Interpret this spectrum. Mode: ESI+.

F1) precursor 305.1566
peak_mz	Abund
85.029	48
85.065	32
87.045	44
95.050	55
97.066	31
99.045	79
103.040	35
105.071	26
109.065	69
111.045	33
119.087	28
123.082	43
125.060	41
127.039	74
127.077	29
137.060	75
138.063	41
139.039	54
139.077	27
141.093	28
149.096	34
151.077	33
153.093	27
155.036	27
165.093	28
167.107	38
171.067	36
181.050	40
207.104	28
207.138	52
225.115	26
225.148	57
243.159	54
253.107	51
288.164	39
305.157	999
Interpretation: Tentative composition C12H26NaO7+. This ion alone may not settle the call. Eluted at 102 s.

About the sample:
Organism listed for the study: Bike
Mass spectrometer: Q Exactive
Study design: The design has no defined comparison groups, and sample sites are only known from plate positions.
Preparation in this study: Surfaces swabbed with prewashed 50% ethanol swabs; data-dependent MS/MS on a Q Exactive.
Setting: bike and helmet surfaces
Material: swab of bike, helmet or lock surface
Extract: 50% ethanol swab
Project: Wide MS Course Human Habitat Group 1
